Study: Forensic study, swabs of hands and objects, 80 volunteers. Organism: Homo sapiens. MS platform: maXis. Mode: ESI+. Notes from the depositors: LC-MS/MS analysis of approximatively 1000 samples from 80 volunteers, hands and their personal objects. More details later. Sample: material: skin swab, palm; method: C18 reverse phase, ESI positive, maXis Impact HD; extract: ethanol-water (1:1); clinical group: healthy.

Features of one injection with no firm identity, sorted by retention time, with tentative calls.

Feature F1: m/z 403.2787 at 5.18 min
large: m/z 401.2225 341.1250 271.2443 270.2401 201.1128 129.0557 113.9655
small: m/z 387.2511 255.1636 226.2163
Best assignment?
Ion formula probably C20H39N2O6+.

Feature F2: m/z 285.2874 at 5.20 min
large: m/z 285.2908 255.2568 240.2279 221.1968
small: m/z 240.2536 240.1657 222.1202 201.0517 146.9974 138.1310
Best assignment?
Ion formula probably C17H37N2O+. This scan alone may not settle the call. Some main peaks are unassigned, so the spectrum may be mixed.

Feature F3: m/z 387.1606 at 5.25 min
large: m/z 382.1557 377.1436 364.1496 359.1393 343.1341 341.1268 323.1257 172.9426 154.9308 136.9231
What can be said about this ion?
Unknown.

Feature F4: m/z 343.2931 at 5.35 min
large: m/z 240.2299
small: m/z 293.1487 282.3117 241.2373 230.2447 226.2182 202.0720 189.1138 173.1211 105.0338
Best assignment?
The ion is C19H39N2O3+. This scan alone may not settle the call. (p = 0.95)

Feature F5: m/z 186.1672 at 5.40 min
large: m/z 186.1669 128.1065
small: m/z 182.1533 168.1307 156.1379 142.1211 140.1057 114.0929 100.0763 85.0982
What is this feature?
Unassigned.

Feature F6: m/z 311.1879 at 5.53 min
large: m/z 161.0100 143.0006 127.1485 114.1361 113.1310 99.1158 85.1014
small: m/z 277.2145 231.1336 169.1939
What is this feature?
Low-mass fragments fit 169.1939 C12H25+, 127.1485 C9H19+, 113.1310 C8H17+, 99.1158 C7H15+, 85.1014 C6H13+. Candidate ion formulas, none certain: C16H28N2O2P+ 0.18.

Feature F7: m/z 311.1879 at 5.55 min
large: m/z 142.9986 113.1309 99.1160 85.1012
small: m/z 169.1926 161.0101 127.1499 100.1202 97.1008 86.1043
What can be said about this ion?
Low-mass fragments fit 99.1160 C7H15+, 97.1008 C7H13+, 85.1012 C6H13+.

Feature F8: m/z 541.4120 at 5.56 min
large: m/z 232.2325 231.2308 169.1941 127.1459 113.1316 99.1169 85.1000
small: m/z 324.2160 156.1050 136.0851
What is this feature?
Low-mass fragments fit 169.1941 C12H25+, 113.1316 C8H17+, 99.1169 C7H15+, 85.1000 C6H13+.

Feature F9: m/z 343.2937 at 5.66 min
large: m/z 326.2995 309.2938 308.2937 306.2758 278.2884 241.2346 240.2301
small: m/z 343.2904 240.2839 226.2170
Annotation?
Assigned ions: 240.2301 C15H30NO+, 226.2170 C14H28NO+. Ion formula probably C19H39N2O3+. Some main peaks are unassigned, so the spectrum may be mixed.

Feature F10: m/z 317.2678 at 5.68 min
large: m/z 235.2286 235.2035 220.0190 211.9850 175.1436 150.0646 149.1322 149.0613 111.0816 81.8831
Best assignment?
Ion formula probably C18H37O4+. Some main peaks are unassigned, so the spectrum may be mixed.

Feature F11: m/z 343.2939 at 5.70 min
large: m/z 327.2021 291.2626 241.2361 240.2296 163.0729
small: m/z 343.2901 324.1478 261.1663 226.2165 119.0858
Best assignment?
Ion formula probably C19H39N2O3+. Some main peaks are unassigned, so the spectrum may be mixed.

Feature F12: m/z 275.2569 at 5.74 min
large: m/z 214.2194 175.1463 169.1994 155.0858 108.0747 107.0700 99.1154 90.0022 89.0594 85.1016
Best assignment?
Tentatively 2-(2-dodecoxyethoxy)ethanol, CCCCCCCCCCCCOCCOCCO or a related isomer (C16H34O3, [M+H]+).

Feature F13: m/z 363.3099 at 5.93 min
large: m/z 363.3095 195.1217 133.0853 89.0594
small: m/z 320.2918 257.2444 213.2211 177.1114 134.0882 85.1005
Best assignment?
Tentatively 3,6,9,12-Tetraoxatetracosan-1-ol, CCCCCCCCCCCCOCCOCCOCCOCCO or a related isomer (C20H42O5, [M+H]+). Likely class: Organooxygen compounds. (p = 0.56).
Chance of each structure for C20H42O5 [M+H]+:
  3,6,9,12-Tetraoxatetracosan-1-ol, CCCCCCCCCCCCOCCOCCOCCOCCO 0.24
  none of these 0.76

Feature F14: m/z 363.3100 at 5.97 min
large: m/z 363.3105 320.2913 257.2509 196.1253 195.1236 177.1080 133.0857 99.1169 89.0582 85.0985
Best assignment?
The ion is C20H43O5+. This scan alone may not settle the call.

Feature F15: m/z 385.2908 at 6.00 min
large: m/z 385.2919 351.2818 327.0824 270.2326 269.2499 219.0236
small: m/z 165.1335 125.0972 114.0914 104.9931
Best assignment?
The ion is C20H42NaO5+. Another ion of the same compound would help confirm this.

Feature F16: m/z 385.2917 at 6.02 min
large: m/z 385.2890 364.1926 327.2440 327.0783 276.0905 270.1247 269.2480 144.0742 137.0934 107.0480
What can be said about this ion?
The ion is C20H42NaO5+. Another ion of the same compound would help confirm this. Some main peaks are unassigned, so the spectrum may be mixed.

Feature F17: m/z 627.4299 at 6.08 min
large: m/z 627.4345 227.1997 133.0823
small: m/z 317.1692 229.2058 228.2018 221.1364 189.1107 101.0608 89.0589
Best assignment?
Main product ions: 227.1997 C14H27O2+, 221.1364 C10H21O5+, 189.1107 C9H17O4+. Ion formula probably C31H63O12+. (p = 0.66).
Chance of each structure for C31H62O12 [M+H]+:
  CCCCCCCCCCCC(=O)OCCOCCOCCOCCOCCOCCOCCOCCOCC(O)CO 0.29
  CCCCCCCCCCCC(=O)OCC(O)COCCOCCOCCOCCOCCOCCOCCOCCO 0.03
  none of these 0.68

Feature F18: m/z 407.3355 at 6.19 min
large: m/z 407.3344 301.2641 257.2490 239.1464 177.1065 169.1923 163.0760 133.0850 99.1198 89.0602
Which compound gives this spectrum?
Tentatively Laureth-5, CCCCCCCCCCCCOCCOCCOCCOCCOCCO or a related isomer (C22H46O6, [M+H]+). Some main peaks are unassigned, so the spectrum may be mixed.

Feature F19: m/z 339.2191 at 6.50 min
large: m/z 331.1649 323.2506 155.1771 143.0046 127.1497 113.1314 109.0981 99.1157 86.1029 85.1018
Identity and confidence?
Peaks explained: 99.1157 C7H15+, 85.1018 C6H13+. Ion formula probably C16H35O5S+. Some main peaks are unassigned, so the spectrum may be mixed.

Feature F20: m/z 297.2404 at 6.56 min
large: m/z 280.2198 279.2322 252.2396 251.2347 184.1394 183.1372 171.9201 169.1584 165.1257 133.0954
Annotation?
Losses from the precursor: CH2O2 to 251.2347. Ion formula probably C18H33O3+. Some main peaks are unassigned, so the spectrum may be mixed.

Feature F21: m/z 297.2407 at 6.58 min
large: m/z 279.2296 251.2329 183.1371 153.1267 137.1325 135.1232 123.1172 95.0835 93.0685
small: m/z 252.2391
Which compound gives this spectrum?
Losses from the precursor: H2O to 279.2296. The ion is C18H33O3+.

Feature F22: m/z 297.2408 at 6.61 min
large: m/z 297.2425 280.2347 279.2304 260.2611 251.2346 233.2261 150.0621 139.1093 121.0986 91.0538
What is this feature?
Losses from the precursor: H2O to 279.2304, CH2O2 to 251.2346, CH2O2 + H2O to 233.2261. Likely formula C18H32O3 ([M+H]+, ion C18H33O3+).

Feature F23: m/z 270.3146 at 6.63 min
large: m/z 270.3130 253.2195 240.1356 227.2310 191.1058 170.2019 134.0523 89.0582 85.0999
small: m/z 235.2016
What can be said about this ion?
Ion formula probably C18H40N+. Some main peaks are unassigned, so the spectrum may be mixed.

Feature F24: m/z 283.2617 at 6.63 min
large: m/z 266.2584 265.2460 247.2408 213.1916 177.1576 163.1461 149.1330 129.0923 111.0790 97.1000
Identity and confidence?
Losses from the precursor: 2 H2O to 247.2408. The ion is C18H35O2+. Some main peaks are unassigned, so the spectrum may be mixed.

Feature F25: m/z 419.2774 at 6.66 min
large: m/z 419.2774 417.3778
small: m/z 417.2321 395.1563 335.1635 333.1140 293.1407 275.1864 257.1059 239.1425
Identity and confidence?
Ion formula probably C25H39O5+.

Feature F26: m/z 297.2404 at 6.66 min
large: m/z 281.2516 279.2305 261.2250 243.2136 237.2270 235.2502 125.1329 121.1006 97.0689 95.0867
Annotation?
Losses from the precursor: H2O to 279.2305. Ion formula probably C18H33O3+. Some main peaks are unassigned, so the spectrum may be mixed.

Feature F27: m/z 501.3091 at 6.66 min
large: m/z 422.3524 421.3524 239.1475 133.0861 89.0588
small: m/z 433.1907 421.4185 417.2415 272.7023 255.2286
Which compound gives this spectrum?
Losses from the precursor: SO3 to 421.3524. Low-mass fragments fit 133.0861 C6H13O3+, 89.0588 C4H9O2+. Often a marker: 133.0861 (polyethylene glycol unit), 89.0588 (polyethylene glycol unit); isomers are possible.

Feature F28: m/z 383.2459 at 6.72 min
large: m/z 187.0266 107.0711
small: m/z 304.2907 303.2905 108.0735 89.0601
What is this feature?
Losses from the precursor: SO3 to 303.2905. Low-mass fragments fit 89.0601 C4H9O2+.

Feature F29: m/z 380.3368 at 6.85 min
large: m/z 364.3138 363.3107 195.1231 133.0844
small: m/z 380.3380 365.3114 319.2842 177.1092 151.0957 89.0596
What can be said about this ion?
Losses from the precursor: NH3 to 363.3107. [M+NH4]+ of C20H42O5; probably 3,6,9,12-Tetraoxatetracosan-1-ol, CCCCCCCCCCCCOCCOCCOCCOCCO or a near isomer. Likely class: Organooxygen compounds. (p = 0.84).
Chance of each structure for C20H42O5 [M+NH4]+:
  3,6,9,12-Tetraoxatetracosan-1-ol, CCCCCCCCCCCCOCCOCCOCCOCCO 0.84
  none of these 0.16

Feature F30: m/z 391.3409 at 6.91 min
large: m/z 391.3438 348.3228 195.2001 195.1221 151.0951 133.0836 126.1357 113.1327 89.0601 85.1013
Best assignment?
Likely formula C22H46O5 ([M+H]+, ion C22H47O5+).
